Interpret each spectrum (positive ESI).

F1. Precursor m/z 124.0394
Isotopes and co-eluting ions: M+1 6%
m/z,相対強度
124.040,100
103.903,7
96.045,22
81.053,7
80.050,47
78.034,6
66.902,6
[M+H]+ of C6H5NO2; a weak lead is nicotinic acid, O=C(O)c1cccnc1 or something close to it. Class: Pyridines and derivatives. Estimated probability 0.68. Eluted at 2.9 min. CE 35.
Ranked candidates for C6H5NO2 [M+H]+: nicotinic acid, O=C(O)c1cccnc1 43%; none of these 57%
Peak assignments: 78.034 = C5H4N+; 80.050 = C5H6N+; 96.045 = C5H6NO+; 124.040 = C6H6NO2+ precursor

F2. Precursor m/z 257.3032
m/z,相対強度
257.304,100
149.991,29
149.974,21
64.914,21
Composition C17H38N+; not identified further. The selected precursor is its M+1 isotope peak. Eluted at 2.9 min. CE 35.

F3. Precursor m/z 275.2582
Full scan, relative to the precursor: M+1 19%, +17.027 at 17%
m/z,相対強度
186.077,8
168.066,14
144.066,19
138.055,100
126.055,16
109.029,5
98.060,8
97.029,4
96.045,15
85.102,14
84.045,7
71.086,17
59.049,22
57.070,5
C16H35O3+; most likely C16H34O3 as [M+H]+. No structure assigned. Some main peaks are unassigned, so the spectrum may be mixed. Eluted at 2.9 min. CE 35.

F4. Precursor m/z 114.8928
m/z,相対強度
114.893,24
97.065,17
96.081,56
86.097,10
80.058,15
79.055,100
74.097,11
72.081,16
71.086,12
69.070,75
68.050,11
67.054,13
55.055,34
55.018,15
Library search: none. No confident formula. The spectrum may be mixed. Eluted at 2.9 min. CE 35.

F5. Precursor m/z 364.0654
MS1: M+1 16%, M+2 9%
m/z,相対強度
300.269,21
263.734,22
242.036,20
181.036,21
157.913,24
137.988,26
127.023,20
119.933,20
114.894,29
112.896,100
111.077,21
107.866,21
Tentative composition C12H15KN5O6+. This ion alone may not settle the call. Some main peaks are unassigned, so the spectrum may be mixed. Eluted at 2.9 min. CE 35.

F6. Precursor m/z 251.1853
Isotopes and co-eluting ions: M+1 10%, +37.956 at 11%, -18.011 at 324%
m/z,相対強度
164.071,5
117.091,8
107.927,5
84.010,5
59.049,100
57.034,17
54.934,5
[M+H]+ of C12H26O5; a weak lead is Tetrapropylene glycol, CC(O)COC(C)COC(C)COC(C)CO or something close to it. Class: Organooxygen compounds. Estimated probability 0.51. Eluted at 2.9 min. CE 35.
Ranked candidates for C12H26O5 [M+H]+: Tetrapropylene glycol, CC(O)COC(C)COC(C)COC(C)CO 38%; CC(O)COCC(C)OC(C)COCC(C)O 7%; 1-[2-[2-(2-hydroxypropoxy)propoxy]propoxy]propan-2-ol, CC(O)COCC(C)OCC(C)OCC(C)O 6%; 3-[3-[3-(3-hydroxypropoxy)propoxy]propoxy]propan-1-ol, OCCCOCCCOCCCOCCCO 4%; none of these 45%
Peak assignments: 57.034 = C3H5O+; 59.049 = C3H7O+; 117.091 = C6H13O2+

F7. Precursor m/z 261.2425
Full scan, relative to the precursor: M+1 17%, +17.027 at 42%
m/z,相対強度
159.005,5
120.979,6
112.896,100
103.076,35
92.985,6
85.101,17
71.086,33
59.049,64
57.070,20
C15H33O3+; most likely C15H32O3 as [M+H]+. No structure assigned. Class: Organooxygen compounds. Estimated probability 0.95. Eluted at 2.9 min. CE 35.
Ranked candidates for C15H32O3 [M+H]+: 1-[2-(2-methoxyethoxy)ethoxy]decane, CCCCCCCCCCOCCOCCOC 45%; none of these 55%
Peak assignments: 57.070 = C4H9+; 59.049 = C3H7O+; 71.086 = C5H11+; 85.101 = C6H13+; 103.076 = C5H11O2+

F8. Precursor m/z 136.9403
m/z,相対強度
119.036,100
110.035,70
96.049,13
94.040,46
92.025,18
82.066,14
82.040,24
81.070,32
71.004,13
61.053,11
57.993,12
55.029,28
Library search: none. No confident formula. The spectrum may be mixed. Eluted at 2.9 min. CE 35.

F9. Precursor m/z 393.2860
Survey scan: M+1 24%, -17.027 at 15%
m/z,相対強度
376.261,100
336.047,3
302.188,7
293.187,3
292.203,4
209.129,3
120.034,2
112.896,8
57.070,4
[M+NH4]+ of C21H33N3O3; a weak lead is CC(C)(C)C(=O)Nc1cc(NC(=O)C(C)(C)C)cc(NC(=O)C(C)(C)C)c1 or something close to it. Class: Benzene and substituted derivatives. Estimated probability 0.51. Eluted at 2.9 min. CE 35.
Ranked candidates for C21H33N3O3 [M+NH4]+: CC(C)(C)C(=O)Nc1cc(NC(=O)C(C)(C)C)cc(NC(=O)C(C)(C)C)c1 36%; none of these 64%
Peak assignments: 376.261 = C21H34N3O3+

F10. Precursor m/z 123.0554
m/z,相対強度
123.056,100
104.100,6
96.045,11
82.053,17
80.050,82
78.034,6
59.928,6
[M+H]+ of C6H6N2O; a weak lead is Nicotinamide, NC(=O)c1cccnc1 or something close to it. Class: Pyridines and derivatives. Estimated probability 0.70. The spectrum may be mixed. Eluted at 2.9 min. CE 35.
Ranked candidates for C6H6N2O [M+H]+: Nicotinamide, NC(=O)c1cccnc1 43%; none of these 57%
Peak assignments: 78.034 = C5H4N+; 80.050 = C5H6N+; 96.045 = C5H6NO+; 123.056 = C6H7N2O+ precursor

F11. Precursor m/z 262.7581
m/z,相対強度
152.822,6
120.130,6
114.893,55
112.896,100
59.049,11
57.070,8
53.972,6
Likely inorganic or metal-containing ion. A better scan would help confirm this. Estimated probability 0.78. Eluted at 2.9 min. CE 35.

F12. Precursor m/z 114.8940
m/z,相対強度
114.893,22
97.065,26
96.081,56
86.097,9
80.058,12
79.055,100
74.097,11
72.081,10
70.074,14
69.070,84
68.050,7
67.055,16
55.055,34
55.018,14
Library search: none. No confident formula. The spectrum may be mixed. Eluted at 2.9 min. CE 35.

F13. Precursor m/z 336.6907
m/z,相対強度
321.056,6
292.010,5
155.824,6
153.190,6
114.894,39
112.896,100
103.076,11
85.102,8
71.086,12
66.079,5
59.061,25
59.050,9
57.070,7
Likely inorganic or metal-containing ion. Estimated probability 0.80. The spectrum may be mixed. Eluted at 2.9 min. CE 35.

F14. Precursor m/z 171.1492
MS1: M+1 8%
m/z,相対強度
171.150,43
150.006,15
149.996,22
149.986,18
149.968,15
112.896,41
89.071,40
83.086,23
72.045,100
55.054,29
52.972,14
[M+H]+ of C9H18N2O; best candidate, uncertain: 3-Cyclohexyl-1,1-dimethylurea, CN(C)C(=O)NC1CCCCC1. Estimated probability 0.58. Eluted at 2.9 min. CE 35.
Ranked candidates for C9H18N2O [M+H]+: 3-Cyclohexyl-1,1-dimethylurea, CN(C)C(=O)NC1CCCCC1 58%; N,N,4,4,6-pentamethyl-5,6-dihydro-1,3-oxazin-2-amine, CC1CC(C)(C)N=C(N(C)C)O1 5%; none of these 37%
Peak assignments: 55.054 = C4H7+; 72.045 = C3H6NO+; 83.086 = C6H11+; 89.071 = C3H9N2O+; 171.150 = C9H19N2O+ precursor

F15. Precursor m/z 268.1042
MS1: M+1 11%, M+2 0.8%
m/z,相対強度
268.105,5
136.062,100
Composition C10H14N5O4+; not identified further. A better scan would help confirm this. Estimated probability 0.95. Eluted at 2.9 min. CE 35.
Ranked candidates for C10H13N5O4 [M+H]+: Adenosine, Nc1ncnc2c1ncn2C1OC(CO)C(O)C1O 31%; 2-(hydroxymethyl)-5-(2-imino-1H-purin-9-yl)oxolane-3,4-diol, N=c1nc2c(c[nH]1)ncn2C1OC(CO)C(O)C1O 6%; none of these 63%
Peak assignments: 136.062 = C5H6N5+; 268.105 = C10H14N5O4+ precursor

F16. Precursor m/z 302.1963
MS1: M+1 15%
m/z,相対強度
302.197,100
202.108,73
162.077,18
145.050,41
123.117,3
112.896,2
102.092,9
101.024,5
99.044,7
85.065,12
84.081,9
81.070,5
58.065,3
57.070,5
Likely CC1(C)CC(O)CC(C)(C)N1CCOC(=O)CCC(=O)O (C15H27NO5, [M+H]+). Estimated probability 0.72. Eluted at 2.9 min. CE 35.
Ranked candidates for C15H27NO5 [M+H]+: CC1(C)CC(O)CC(C)(C)N1CCOC(=O)CCC(=O)O 72%; none of these 28%
Peak assignments: 57.070 = C4H9+; 58.065 = C3H8N+; 81.070 = C6H9+; 84.081 = C5H10N+ tetrahydropyridinium (piperidine type); 85.065 = C5H9O+; 99.044 = C5H7O2+; 101.024 = C4H5O3+; 102.092 = C5H12NO+; 123.117 = C9H15+; 145.050 = C6H9O4+; 162.077 = C6H12NO4+; 202.108 = C9H16NO4+; 302.197 = C15H28NO5+ precursor

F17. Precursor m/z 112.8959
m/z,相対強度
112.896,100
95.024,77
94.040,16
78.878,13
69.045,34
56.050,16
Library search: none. No confident formula. Eluted at 2.9 min. CE 35.

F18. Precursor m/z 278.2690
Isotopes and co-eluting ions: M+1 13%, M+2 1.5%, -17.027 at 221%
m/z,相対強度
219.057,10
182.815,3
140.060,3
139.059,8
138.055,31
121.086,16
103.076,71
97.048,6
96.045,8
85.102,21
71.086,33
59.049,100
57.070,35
[M+NH4]+ of C15H32O3; a weak lead is 1-[2-(2-methoxyethoxy)ethoxy]decane, CCCCCCCCCCOCCOCCOC or something close to it. Estimated probability 0.63. Eluted at 2.9 min. CE 35.
Ranked candidates for C15H32O3 [M+NH4]+: 1-[2-(2-methoxyethoxy)ethoxy]decane, CCCCCCCCCCOCCOCCOC 63%; none of these 37%
Peak assignments: 57.070 = C4H9+; 59.049 = C3H7O+; 71.086 = C5H11+; 85.102 = C6H13+; 103.076 = C5H11O2+; 121.086 = C5H13O3+

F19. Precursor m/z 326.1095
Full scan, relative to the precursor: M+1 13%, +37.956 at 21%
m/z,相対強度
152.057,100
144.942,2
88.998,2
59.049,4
Tentative composition C12H16N5O6+. Estimated probability 0.86. Eluted at 3.0 min. CE 35.
Ranked candidates for C12H15N5O6 [M+H]+: CC(=O)OCC1OC(n2cnc3c(=O)[nH]c(N)nc32)C(O)C1O 10%; CC(=O)Nc1nc2c(ncn2C2OC(CO)C(O)C2O)c(=O)[nH]1 4%; none of these 86%
Peak assignments: 152.057 = C5H6N5O+

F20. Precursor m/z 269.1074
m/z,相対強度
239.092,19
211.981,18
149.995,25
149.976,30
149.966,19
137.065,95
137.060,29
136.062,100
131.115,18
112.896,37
Composition C10H14N5O4+; not identified further. The selected precursor is its M+1 isotope peak. Eluted at 3.0 min. CE 35.

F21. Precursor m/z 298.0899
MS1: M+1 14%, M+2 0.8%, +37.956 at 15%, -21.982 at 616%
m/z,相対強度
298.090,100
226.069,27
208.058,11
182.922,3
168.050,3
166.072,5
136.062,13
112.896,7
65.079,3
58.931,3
Tentative composition C11H17NNaO7+. Estimated probability 0.67. Eluted at 3.0 min. CE 35.
Ranked candidates for C11H17NO7 [M+Na]+: CC(O)=NC1C2OCC(O2)C(O)C1OC(C)C(=O)O 34%; CC(=O)NC1C2COC(O2)C(O)C1OC(C)C(=O)O 4%; none of these 62%
Peak assignments: 166.072 = C5H12NO5+; 168.050 = C4H10NO6+; 208.058 = C8H11NNaO4+; 226.069 = C8H13NNaO5+; 298.090 = C11H17NNaO7+ precursor

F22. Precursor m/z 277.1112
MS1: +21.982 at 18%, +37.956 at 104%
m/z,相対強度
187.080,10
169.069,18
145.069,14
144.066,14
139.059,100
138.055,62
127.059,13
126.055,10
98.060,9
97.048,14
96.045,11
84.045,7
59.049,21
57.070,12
Composition C11H18NO7+; not identified further. The selected precursor is its M+1 isotope peak. Eluted at 3.0 min. CE 35.

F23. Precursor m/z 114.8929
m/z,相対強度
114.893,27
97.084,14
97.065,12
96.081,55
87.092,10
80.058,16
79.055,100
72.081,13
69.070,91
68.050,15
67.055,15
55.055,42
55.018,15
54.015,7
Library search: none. No confident formula. Eluted at 3.0 min. CE 35.

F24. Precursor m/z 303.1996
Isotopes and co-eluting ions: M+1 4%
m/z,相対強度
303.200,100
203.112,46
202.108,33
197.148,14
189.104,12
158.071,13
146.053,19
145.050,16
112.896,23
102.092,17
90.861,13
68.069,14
Composition C15H28NO5+; not identified further. The selected precursor is its M+1 isotope peak. Eluted at 3.0 min. CE 35.

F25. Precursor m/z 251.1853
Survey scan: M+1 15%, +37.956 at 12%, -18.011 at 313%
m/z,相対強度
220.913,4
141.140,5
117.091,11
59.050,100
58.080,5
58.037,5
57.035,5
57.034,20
[M+H]+ of C12H26O5; a weak lead is Tetrapropylene glycol, CC(O)COC(C)COC(C)COC(C)CO or something close to it. Class: Organooxygen compounds. Estimated probability 0.51. Eluted at 3.0 min. CE 35.
Ranked candidates for C12H26O5 [M+H]+: Tetrapropylene glycol, CC(O)COC(C)COC(C)COC(C)CO 38%; CC(O)COCC(C)OC(C)COCC(C)O 7%; 1-[2-[2-(2-hydroxypropoxy)propoxy]propoxy]propan-2-ol, CC(O)COCC(C)OCC(C)OCC(C)O 6%; 3-[3-[3-(3-hydroxypropoxy)propoxy]propoxy]propan-1-ol, OCCCOCCCOCCCOCCCO 4%; none of these 45%
Peak assignments: 57.034 = C3H5O+; 59.050 = C3H7O+; 117.091 = C6H13O2+

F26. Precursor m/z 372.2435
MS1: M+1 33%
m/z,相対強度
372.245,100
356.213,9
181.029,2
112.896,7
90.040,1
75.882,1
Composition C25H30N3+; not identified further. Eluted at 3.0 min. CE 35.

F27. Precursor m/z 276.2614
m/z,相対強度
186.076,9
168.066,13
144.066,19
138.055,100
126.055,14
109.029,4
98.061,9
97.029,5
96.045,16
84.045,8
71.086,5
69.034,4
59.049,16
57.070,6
Composition C16H35O3+; not identified further. The selected precursor is its M+1 isotope peak. The spectrum may be mixed. Eluted at 3.0 min. CE 35.

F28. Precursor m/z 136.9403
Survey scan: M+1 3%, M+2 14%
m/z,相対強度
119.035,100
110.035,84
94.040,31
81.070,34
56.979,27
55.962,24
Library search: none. No confident formula. Eluted at 3.0 min. CE 35.

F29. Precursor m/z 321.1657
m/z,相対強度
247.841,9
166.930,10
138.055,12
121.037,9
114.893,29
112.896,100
Composition C13H25N2O7+; not identified further. A better scan would help confirm this. Some main peaks are unassigned, so the spectrum may be mixed. The spectrum may be mixed. Eluted at 3.0 min. CE 35.

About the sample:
Organism or sample type: Vibrio cholerae
Instrument: Thermo Fusion Orbitrap
Sample metadata: strain: N16961 background; method: hilic pos; genotype: wild type; material: bacterial cells; sample source: Bacterial origin
Data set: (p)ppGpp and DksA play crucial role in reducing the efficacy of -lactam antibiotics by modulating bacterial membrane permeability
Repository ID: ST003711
